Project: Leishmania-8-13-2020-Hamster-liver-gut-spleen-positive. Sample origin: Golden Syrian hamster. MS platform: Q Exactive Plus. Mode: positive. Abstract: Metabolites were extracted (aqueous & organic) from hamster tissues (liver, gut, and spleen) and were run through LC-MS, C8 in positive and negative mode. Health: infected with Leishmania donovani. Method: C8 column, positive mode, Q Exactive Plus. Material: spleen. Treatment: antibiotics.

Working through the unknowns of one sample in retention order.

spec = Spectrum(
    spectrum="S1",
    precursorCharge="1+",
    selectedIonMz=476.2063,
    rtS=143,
    peaks={55.0550: (23, "C4H7+"), 58.9957: (12, "C2H3S+"), 67.0548: (16, "C5H7+"), 69.0341: (82, "C4H5O+"), 69.0705: (12, "C5H9+"), 70.0657: (21, "C4H8N+"), 72.0814: (14, "C4H10N+"), 76.0221: (89, "C2H6NS+"), 81.0340: (14, "C5H5O+"), 81.0704: (23, "C6H9+"), 83.0860: (20, "C6H11+"), 84.0449: (29, "C4H6NO+"), 84.0813: (16, "C5H10N+"), 86.0969: (28, "C5H12N+"), 95.0495: (13, "C6H7O+"), 110.0713: (12, "C5H8N3+"), 116.0167: (19, "C4H6NOS+"), 129.1023: (9, "C6H13N2O+"), 130.0499: (17, "C5H8NO3+"), 142.0322: (9, "C6H8NOS+"), 144.0113: (10, "C5H6NO2S+"), 151.1115: (9, "C10H15O+"), 162.0219: (45, "C5H8NO3S+"), 169.1222: (22, "C10H17O2+"), 177.0329: (14, "C5H9N2O3S+"), 179.0485: (100, "C5H11N2O3S+"), 233.0588: 24, 308.0905: (65, "C10H18N3O6S+")}
)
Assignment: Best ion formula, uncertain: C20H34N3O8S+. Confidence 0.69.
Ranked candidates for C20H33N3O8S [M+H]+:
- 0.07 CCCCCC1OC1C(CC=O)SCC(NC(=O)CCC(N)C(=O)O)C(=O)NCC(=O)O (in silico)
- 0.04 CCCCCC(O)C(C=CC=O)SCC(NC(=O)CCC(N)C(=O)O)C(=O)NCC(=O)O (in silico)
- 0.89 other

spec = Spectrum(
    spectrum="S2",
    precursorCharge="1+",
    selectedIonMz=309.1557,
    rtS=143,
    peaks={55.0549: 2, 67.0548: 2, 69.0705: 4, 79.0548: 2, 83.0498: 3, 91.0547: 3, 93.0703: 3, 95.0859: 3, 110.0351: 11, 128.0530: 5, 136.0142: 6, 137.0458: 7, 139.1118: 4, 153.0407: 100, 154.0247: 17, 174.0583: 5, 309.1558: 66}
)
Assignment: Candidate ion formulas, none certain: C14H21N4O4+ 0.68. If right, neutral C14H20N4O4, [M+H]+. If C14H21N4O4+: peaks explained: 154.0247 C5H4N3O3+, 153.0407 C5H5N4O2+, 139.1118 C9H15O+, 137.0458 C5H5N4O+, 110.0351 C4H4N3O+, 69.0705 C5H9+.

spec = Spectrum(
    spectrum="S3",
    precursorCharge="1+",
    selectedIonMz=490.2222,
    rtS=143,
    peaks={55.0550: (13, "C4H7+"), 70.0657: (31, "C4H8N+"), 71.0861: (18, "C5H11+"), 72.0814: (17, "C4H10N+"), 76.0221: (67, "C2H6NS+"), 81.0704: (29, "C6H9+"), 83.0498: (14, "C5H7O+"), 84.0449: (29, "C4H6NO+"), 84.0813: (28, "C5H10N+"), 86.0969: (59, "C5H12N+"), 95.0494: (15, "C6H7O+"), 95.0860: (21, "C7H11+"), 110.0717: (23, "C5H8N3+"), 116.0166: (22, "C4H6NOS+"), 129.1025: (14, "C6H13N2O+"), 145.0609: (49, "C5H9N2O3+"), 162.0219: (34, "C5H8NO3S+"), 165.1273: (100, "C11H17O+"), 179.0484: (93, "C5H11N2O3S+"), 183.1380: (38, "C11H19O2+"), 184.0735: (14, "C9H12O4+•"), 215.1097: (41, "C11H19O2S+"), 233.0589: 21, 325.1576: (20, "C16H25N2O3S+"), 343.1678: 52, 361.1777: (23, "C19H25N2O5+"), 415.1896: (40, "C19H31N2O6S+ (C2H5NO2 lost)"), 490.2214: (20, "precursor")}
)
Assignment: Ion C21H36N3O8S+, likely [M+H]+ of C21H35N3O8S; structure open. This scan alone may not settle the call. Confidence 0.74.
